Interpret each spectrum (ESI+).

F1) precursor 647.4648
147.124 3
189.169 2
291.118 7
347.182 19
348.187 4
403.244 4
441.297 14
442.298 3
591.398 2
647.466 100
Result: Precursor loses C4H8 to 591.398. No formula scored well. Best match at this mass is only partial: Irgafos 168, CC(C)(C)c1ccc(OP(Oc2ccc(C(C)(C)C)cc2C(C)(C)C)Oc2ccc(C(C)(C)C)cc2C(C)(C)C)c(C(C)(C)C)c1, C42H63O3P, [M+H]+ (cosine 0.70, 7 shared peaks). Elutes at 459 s.

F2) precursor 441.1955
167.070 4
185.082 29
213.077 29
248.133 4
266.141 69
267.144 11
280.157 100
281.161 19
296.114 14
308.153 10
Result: Ranked ion formulas (unconfirmed): C23H29N4O3S+ (score 0.09, explains 100%). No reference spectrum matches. Elutes at 275 s.

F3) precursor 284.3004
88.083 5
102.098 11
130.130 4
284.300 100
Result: Reads as inorganic or metal-containing ion. This scan alone may not settle the call. (p = 0.69). Elutes at 440 s.

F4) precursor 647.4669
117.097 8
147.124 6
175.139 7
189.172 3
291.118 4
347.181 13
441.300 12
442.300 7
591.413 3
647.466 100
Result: Best ion formula, uncertain: C42H64O3P+. This scan alone may not settle the call. Elutes at 430 s.

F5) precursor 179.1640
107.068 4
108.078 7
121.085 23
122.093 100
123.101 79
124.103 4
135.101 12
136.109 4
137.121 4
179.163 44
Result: Precursor loses C4H8 to 123.101. No formula scored well. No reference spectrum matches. Elutes at 290 s.

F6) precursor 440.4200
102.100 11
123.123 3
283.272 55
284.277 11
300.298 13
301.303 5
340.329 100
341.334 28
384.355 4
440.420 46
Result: Ranked ion formulas (unconfirmed): C26H54N3O2+ (score 0.17, explains 45%). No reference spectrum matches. Elutes at 355 s.

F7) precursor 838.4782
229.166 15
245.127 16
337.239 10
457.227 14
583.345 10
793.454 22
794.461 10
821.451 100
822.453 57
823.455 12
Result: Precursor loses NH3 to 821.451, CH3NO to 793.454. No formula scored well. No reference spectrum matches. Elutes at 253 s.

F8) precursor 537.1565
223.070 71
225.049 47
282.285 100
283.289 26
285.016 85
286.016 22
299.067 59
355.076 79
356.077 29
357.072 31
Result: Reads as siloxane background ion. This scan alone may not settle the call. (p = 0.75). Elutes at 426 s.

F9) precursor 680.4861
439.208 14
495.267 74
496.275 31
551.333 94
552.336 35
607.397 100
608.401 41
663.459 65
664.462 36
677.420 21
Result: [M+NH4]+ of C42H63O4P, probably Tris(2,4-di-tert-butylphenyl)phosphate, CC(C)(C)c1ccc(OP(=O)(Oc2ccc(C(C)(C)C)cc2C(C)(C)C)Oc2ccc(C(C)(C)C)cc2C(C)(C)C)c(C(C)(C)C)c1. (p = 0.80). Elutes at 495 s.
Fragment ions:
  m/z 663.459 C42H64O4P+ (loss of NH3)
  m/z 607.397 C38H56O4P+ (loss of C4H11N)
  m/z 551.333 C34H48O4P+
  m/z 495.267 C30H40O4P+
  m/z 439.208 C26H32O4P+
Chance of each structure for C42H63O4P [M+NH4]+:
  Tris(2,4-di-tert-butylphenyl)phosphate, CC(C)(C)c1ccc(OP(=O)(Oc2ccc(C(C)(C)C)cc2C(C)(C)C)Oc2ccc(C(C)(C)C)cc2C(C)(C)C)c(C(C)(C)C)c1 80%
  not listed 20%

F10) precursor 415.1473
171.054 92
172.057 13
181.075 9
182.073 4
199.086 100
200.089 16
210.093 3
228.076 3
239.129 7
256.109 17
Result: Ranked ion formulas (unconfirmed): C16H23N4O9+ (score 0.18, explains 96%). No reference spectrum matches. Elutes at 282 s.

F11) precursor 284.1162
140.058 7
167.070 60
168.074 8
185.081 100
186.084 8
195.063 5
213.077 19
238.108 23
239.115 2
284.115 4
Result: Precursor loses CH2O2 to 238.108. Ranked ion formulas (unconfirmed): C13H18NO6+ (score 0.23, explains 76%). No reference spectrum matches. Elutes at 272 s.

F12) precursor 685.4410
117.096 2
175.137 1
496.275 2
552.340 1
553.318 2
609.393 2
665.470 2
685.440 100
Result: Best ion formula, uncertain: C42H63NaO4P+. Another ion of the same compound would help confirm this. Elutes at 495 s.

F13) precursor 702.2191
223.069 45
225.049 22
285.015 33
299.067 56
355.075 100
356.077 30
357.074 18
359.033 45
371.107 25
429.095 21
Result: Reads as siloxane background ion. (p = 0.95). Elutes at 471 s.

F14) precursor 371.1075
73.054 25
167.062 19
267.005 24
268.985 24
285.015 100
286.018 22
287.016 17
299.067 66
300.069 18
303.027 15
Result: Reads as siloxane background ion. (p = 0.95). Elutes at 425 s.

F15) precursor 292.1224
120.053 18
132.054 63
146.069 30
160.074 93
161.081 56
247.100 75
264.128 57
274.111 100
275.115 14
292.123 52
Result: Precursor loses H2O to 274.111, CO to 264.128, CH3NO to 247.100. No formula scored well. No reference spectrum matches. Elutes at 237 s.

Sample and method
Organism or sample type: Staphylococcus aureus
Acquired on: maXis
Preparation in this study: Untargeted reversed-phase C18 HRLC-MS/MS on a maXis instrument.
Method: RP-C18 untargeted LC-MS/MS, maXis
Medium: RPMI
Data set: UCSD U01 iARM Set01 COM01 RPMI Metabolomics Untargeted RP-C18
Keywords: UCSD U01
Accession: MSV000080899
